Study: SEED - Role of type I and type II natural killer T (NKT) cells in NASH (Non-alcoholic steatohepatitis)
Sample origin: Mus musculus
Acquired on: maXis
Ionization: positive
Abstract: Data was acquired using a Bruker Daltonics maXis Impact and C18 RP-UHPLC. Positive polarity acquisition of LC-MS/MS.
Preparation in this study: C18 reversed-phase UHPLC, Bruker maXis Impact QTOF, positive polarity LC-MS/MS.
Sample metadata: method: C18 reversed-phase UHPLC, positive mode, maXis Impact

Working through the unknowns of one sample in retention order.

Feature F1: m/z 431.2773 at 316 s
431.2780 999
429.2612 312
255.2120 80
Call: Ion formula C24H40NaO5+; adduct and structure open. This scan alone may not settle the call.

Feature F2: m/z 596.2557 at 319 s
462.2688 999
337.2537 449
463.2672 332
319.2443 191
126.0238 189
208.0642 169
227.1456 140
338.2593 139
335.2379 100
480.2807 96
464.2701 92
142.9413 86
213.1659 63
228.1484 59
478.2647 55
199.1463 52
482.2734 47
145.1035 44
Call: [M+H]+ of C26H45NO10S2; a weak lead is 3-Sulfocholyltaurine, CC(CCC(=O)NCCS(=O)(=O)O)C1CCC2C3C(O)CC4CC(OS(=O)(=O)O)CCC4(C)C3CC(O)C12C or something close to it. Class: Steroids and steroid derivatives. Estimated probability 0.52.
Ranked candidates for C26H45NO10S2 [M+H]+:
- 0.40 3-Sulfocholyltaurine, CC(CCC(=O)NCCS(=O)(=O)O)C1CCC2C3C(O)CC4CC(OS(=O)(=O)O)CCC4(C)C3CC(O)C12C
- 0.13 CC(CCC(=O)NCCS(=O)(=O)O)C1CCC2C3C(OS(=O)(=O)O)CC4CC(O)CCC4(C)C3CC(O)C12C
- 0.06 CC(CCC(=O)NCCS(=O)(=O)O)C1CCC2C3C(OS(=O)(=O)O)C(O)C4CC(O)CCC4(C)C3CCC12C
- 0.41 something else
Fragment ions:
- 126.0238 C2H8NO3S+
- 145.1035 C11H13+
- 208.0642 C7H14NO4S+
- 213.1659 C16H21+
- 227.1456 C16H19O+
- 335.2379 C24H31O+
- 337.2537 C24H33O+
- 482.2734 C25H40NO8+

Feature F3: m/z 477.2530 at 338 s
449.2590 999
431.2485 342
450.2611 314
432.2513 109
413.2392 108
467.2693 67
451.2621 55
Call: Neutral losses: CO to 449.2590, CH2O2 to 431.2485, CH2O2 + H2O to 413.2392.

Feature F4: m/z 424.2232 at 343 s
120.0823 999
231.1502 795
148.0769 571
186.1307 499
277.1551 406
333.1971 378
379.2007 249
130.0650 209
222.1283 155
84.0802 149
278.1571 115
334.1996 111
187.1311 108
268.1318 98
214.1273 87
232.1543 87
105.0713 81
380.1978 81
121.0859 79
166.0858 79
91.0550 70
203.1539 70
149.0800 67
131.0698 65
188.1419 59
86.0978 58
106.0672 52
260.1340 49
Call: Ion C24H30N3O4+, likely [M+H]+ of C24H29N3O4; structure open. Estimated probability 0.77.
Fragment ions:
- 84.0802 C5H10N+
- 86.0978 C5H12N+
- 91.0550 C7H7+
- 105.0713 C8H9+
- 106.0672 C7H8N+
- 120.0823 C8H10N+
- 130.0650 C9H8N+
- 148.0769 C9H10NO+
- 166.0858 C9H12NO2+
- 186.1307 C13H16N+
- 203.1539 C13H19N2+
- 222.1283 C16H16N+
- 231.1502 C14H19N2O+
- 268.1318 C12H18N3O4+
- 277.1551 C15H21N2O3+
- 333.1971 C22H25N2O+ (loss of C2H5NO3)
- 379.2007 C23H27N2O3+ (loss of CH3NO)
- 380.1978 C22H26N3O3+ (loss of C2H4O)

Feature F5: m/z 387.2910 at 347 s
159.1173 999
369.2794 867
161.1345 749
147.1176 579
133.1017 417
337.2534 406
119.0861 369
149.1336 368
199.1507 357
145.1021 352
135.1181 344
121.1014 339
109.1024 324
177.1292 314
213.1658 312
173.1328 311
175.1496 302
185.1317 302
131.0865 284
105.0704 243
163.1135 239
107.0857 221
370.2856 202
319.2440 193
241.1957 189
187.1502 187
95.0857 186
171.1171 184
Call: Likely COC(=O)CCC(C)C1CCC2C3C(O)C(O)C4CC(O)CCC4(C)C3CCC12C or a close isomer (C25H42O5, [M+H-2H2O]+). Class: Steroids and steroid derivatives. Estimated probability 0.83.
Ranked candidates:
- 0.23 COC(=O)CCC(C)C1CCC2C3C(O)C(O)C4CC(O)CCC4(C)C3CCC12C as [M+H-2H2O]+
- 0.08 COC(=O)CCC(C)C1CCC2C3C(O)CC4(O)CC(O)CCC4(C)C3CCC12C as [M+H-2H2O]+
- 0.04 COC(=O)CCC(C)C1CCC2C3CC(=O)C4CC(O)CCC4(C)C3CCC12C as [M+H-H2O]+
- 0.65 something else
Fragment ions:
- 95.0857 C7H11+
- 105.0704 C8H9+
- 107.0857 C8H11+
- 109.1024 C8H13+
- 119.0861 C9H11+
- 121.1014 C9H13+
- 131.0865 C10H11+
- 133.1017 C10H13+
- 135.1181 C10H15+
- 145.1021 C11H13+
- 147.1176 C11H15+
- 149.1336 C11H17+
- 159.1173 C12H15+
- 161.1345 C12H17+
- 163.1135 C11H15O+
- 171.1171 C13H15+
- 173.1328 C13H17+
- 175.1496 C13H19+
- 177.1292 C12H17O+
- 187.1502 C14H19+
- 199.1507 C15H19+
- 213.1658 C16H21+
- 241.1957 C18H25+
- 319.2440 C24H31+ (loss of CH8O3)
- 337.2534 C24H33O+ (loss of CH6O2)
- 369.2794 C25H37O2+ (loss of H2O)

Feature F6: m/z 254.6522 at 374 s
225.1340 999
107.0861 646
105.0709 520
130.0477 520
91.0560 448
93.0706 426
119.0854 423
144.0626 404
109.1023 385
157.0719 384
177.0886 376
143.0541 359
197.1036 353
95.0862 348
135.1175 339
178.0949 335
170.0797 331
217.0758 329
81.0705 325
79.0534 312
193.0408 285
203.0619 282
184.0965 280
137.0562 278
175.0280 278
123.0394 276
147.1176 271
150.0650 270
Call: Unassigned.

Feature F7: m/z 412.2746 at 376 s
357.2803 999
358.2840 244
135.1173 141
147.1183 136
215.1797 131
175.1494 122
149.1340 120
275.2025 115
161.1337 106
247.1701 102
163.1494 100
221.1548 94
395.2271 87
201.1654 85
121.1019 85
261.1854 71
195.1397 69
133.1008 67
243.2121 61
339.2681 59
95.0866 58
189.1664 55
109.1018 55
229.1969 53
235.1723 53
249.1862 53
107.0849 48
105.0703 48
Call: Fragments with one fitting formula: 149.1340 C11H17+, 147.1183 C11H15+, 95.0866 C7H11+.

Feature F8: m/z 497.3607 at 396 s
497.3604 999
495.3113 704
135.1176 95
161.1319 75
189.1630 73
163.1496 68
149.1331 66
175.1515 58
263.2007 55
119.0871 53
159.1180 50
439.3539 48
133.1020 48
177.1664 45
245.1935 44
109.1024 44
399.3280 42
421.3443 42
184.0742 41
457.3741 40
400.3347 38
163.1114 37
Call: Fragments with one fitting formula: 163.1496 C12H19+, 119.0871 C9H11+, 109.1024 C8H13+.

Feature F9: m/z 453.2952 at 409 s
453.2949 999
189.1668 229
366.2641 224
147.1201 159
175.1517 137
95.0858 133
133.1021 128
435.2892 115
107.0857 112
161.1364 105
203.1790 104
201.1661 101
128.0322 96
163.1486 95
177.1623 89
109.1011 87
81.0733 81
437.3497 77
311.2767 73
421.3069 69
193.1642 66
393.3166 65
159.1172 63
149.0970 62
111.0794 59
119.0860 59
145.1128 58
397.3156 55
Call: [M+Na]+ of C22H42N2O6; a weak lead is N-3-hydroxy-13-methyl-hexadecanoyl glycyl-serine, CC(C)CCCCCCCCCCCC(O)CC(=O)NCC(=O)NC(CO)C(=O)O or something close to it. Another ion of the same compound would help confirm this. Estimated probability 0.58.
Fragment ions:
- 95.0858 C7H11+
- 107.0857 C8H11+
- 111.0794 C5H12NaO+
- 119.0860 C9H11+
- 128.0322 C3H7NNaO3+
- 133.1021 C10H13+
- 149.0970 C10H13O+
- 163.1486 C12H19+
- 189.1668 C14H21+
- 201.1661 C15H21+
- 435.2892 C22H40N2NaO5+ (loss of H2O)
- 453.2949 C22H42N2NaO6+ (precursor)

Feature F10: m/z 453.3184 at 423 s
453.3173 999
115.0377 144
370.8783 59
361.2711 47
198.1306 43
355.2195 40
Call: Ion C24H46NaO6+, likely [M+Na]+ of C24H46O6; structure open. This scan alone may not settle the call. Estimated probability 0.88.
Fragment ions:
- 115.0377 C3H8NaO3+
- 361.2711 C21H38NaO3+ (loss of C3H8O3)
- 453.3173 C24H46NaO6+ (precursor)

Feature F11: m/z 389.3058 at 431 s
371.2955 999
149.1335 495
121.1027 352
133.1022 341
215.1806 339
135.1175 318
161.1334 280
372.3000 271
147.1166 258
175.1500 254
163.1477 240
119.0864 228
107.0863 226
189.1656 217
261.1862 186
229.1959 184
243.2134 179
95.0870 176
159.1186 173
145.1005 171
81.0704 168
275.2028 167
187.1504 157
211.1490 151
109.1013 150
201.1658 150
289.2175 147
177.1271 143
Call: Ion formula C25H41O3+; adduct and structure open. This scan alone may not settle the call. Estimated probability 0.98.
Ranked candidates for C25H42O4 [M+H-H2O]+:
- 0.20 Methyl Deoxycholate, COC(=O)CCC(C)C1CCC2C3CCC4CC(O)CCC4(C)C3CC(O)C12C
- 0.03 COC1CCC2(C)C(CCC3C2CC(O)C2(C)C(C(C)CCC(=O)O)CCC32)C1
- 0.77 something else
Fragment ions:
- 81.0704 C6H9+
- 95.0870 C7H11+
- 107.0863 C8H11+
- 109.1013 C8H13+
- 119.0864 C9H11+
- 121.1027 C9H13+
- 133.1022 C10H13+
- 135.1175 C10H15+
- 147.1166 C11H15+
- 149.1335 C11H17+
- 159.1186 C12H15+
- 161.1334 C12H17+
- 163.1477 C12H19+
- 175.1500 C13H19+
- 177.1271 C12H17O+
- 187.1504 C14H19+
- 189.1656 C14H21+
- 201.1658 C15H21+
- 211.1490 C16H19+
- 215.1806 C16H23+
- 229.1959 C17H25+
- 243.2134 C18H27+
- 261.1862 C17H25O2+
- 275.2028 C18H27O2+
- 289.2175 C19H29O2+
- 371.2955 C25H39O2+ (loss of H2O)

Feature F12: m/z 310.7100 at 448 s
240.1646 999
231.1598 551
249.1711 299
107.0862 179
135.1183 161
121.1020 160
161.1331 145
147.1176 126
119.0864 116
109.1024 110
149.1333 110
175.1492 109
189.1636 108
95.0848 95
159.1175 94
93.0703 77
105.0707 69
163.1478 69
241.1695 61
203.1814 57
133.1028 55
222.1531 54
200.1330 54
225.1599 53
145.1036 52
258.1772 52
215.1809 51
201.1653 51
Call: Fragments with one fitting formula: 109.1024 C8H13+.

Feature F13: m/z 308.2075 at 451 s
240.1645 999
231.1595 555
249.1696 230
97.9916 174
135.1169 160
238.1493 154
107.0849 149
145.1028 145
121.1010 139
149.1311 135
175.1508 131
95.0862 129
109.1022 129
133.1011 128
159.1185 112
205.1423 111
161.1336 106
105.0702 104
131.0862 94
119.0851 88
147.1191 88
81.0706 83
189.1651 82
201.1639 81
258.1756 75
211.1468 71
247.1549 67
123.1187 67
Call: Fragments with one fitting formula: 159.1185 C12H15+, 145.1028 C11H13+, 123.1187 C9H15+, 109.1022 C8H13+.

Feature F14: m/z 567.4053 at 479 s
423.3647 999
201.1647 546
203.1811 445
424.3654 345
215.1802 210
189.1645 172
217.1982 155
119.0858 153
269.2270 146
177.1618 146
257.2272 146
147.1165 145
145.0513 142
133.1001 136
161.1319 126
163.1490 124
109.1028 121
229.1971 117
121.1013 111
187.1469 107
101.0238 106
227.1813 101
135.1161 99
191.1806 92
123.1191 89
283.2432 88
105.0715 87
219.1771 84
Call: Tentative composition C36H55O5+. Estimated probability 0.84.
Fragment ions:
- 101.0238 C4H5O3+
- 105.0715 C8H9+
- 109.1028 C8H13+
- 119.0858 C9H11+
- 121.1013 C9H13+
- 123.1191 C9H15+
- 135.1161 C10H15+
- 145.0513 C6H9O4+
- 147.1165 C11H15+
- 161.1319 C12H17+
- 163.1490 C12H19+
- 189.1645 C14H21+
- 191.1806 C14H23+
- 201.1647 C15H21+
- 203.1811 C15H23+
- 215.1802 C16H23+
- 217.1982 C16H25+
- 219.1771 C15H23O+
- 227.1813 C17H23+
- 229.1971 C17H25+
- 257.2272 C19H29+
- 269.2270 C20H29+
- 283.2432 C21H31+
- 423.3647 C30H47O+

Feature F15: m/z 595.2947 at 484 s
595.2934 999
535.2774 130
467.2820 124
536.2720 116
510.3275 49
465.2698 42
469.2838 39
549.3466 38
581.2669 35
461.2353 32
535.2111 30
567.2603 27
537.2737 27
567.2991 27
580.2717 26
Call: Neutral losses: CO to 567.2991, C2H4O2 to 535.2774.
